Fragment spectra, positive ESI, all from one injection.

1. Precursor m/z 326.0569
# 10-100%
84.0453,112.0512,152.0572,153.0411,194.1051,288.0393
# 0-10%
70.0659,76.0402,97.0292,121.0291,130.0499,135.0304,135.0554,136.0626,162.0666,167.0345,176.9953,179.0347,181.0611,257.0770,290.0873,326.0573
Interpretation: Small ions: 136.0626 C5H6N5+, 112.0512 C4H6N3O+, 97.0292 C5H5O2+, 84.0453 C4H6NO+, 76.0402 C2H6NO2+, 70.0659 C4H8N+. Often a marker: 84.0453 (glutamate or glutamine fragment); isomers are possible. No confident formula. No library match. Eluted at 0.6 min.

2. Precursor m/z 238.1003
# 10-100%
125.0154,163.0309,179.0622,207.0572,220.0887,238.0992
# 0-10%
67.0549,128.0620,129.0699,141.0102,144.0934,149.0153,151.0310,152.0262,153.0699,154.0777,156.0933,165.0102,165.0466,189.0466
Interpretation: Best ion formula, uncertain: C13H17ClNO+. A better scan would help confirm this. Eluted at 2.3 min.
Peak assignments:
- m/z 67.0549 C5H7+ (C8H10ClNO lost)
- m/z 125.0154 C7H6Cl+ (C6H11NO lost)
- m/z 151.0310 C9H8Cl+ (C4H9NO lost)
- m/z 152.0262 C8H7ClN+ (C5H10O lost)
- m/z 163.0309 C10H8Cl+ (C3H9NO lost)
- m/z 179.0622 C11H12Cl+ (C2H5NO lost)
- m/z 238.0992 C13H17ClNO+ (precursor)

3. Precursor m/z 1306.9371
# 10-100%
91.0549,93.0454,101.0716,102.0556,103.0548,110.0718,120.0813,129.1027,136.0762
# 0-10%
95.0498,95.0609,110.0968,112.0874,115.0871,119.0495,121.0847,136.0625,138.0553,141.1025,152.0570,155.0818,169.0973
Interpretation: Small ions: 136.0625 C5H6N5+, 120.0813 C8H10N+, 115.0871 C5H11N2O+, 112.0874 C5H10N3+, 110.0718 C5H8N3+, 103.0548 C8H7+, 102.0556 C4H8NO2+, 101.0716 C4H9N2O+, 95.0609 C5H7N2+, 95.0498 C6H7O+, 93.0454 C5H5N2+, 91.0549 C7H7+. Often a marker: 120.0813 (phenylalanine immonium), 110.0718 (histidine immonium), 91.0549 (benzyl or tropylium); isomers are possible. No confident formula. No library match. Eluted at 2.5 min.

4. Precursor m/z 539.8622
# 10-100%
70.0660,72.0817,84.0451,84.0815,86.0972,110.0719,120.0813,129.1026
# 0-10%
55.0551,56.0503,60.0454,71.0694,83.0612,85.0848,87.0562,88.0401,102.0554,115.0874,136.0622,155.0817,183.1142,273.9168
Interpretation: Small ions: 120.0813 C8H10N+, 115.0874 C5H11N2O+, 110.0719 C5H8N3+, 102.0554 C4H8NO2+, 87.0562 C3H7N2O+, 86.0972 C5H12N+, 84.0815 C5H10N+, 84.0451 C4H6NO+, 72.0817 C4H10N+, 70.0660 C4H8N+, 60.0454 C2H6NO+, 56.0503 C3H6N+. Often a marker: 120.0813 (phenylalanine immonium), 110.0719 (histidine immonium), 86.0972 (leucine or isoleucine immonium); isomers are possible. No confident formula. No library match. Eluted at 2.3 min.

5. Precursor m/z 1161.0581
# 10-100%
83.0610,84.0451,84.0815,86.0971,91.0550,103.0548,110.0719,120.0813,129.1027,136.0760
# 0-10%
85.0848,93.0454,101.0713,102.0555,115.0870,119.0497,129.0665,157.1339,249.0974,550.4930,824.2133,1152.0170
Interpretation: Small ions: 129.0665 C5H9N2O2+, 120.0813 C8H10N+, 115.0870 C5H11N2O+, 110.0719 C5H8N3+, 103.0548 C8H7+, 102.0555 C4H8NO2+, 101.0713 C4H9N2O+, 93.0454 C5H5N2+, 91.0550 C7H7+, 86.0971 C5H12N+, 84.0815 C5H10N+, 84.0451 C4H6NO+, 83.0610 C4H7N2+. Often a marker: 120.0813 (phenylalanine immonium), 110.0719 (histidine immonium), 91.0550 (benzyl or tropylium); isomers are possible. No confident formula. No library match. Eluted at 6.1 min.

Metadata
Species: Mus musculus
MS platform: Q Exactive Plus
Preparation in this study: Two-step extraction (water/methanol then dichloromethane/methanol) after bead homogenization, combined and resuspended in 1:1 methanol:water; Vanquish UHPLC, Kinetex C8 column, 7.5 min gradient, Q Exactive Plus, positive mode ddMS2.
Sample metadata: treatment: influenza A virus infection; latitude and longitude as deposited: 35.19 N, 97.44 W; material: lung tissue; extract: methanol-water then dichloromethane-methanol; method: C8 reverse phase, positive polarity, ddMS2, Q Exactive Plus; health: influenza
Study: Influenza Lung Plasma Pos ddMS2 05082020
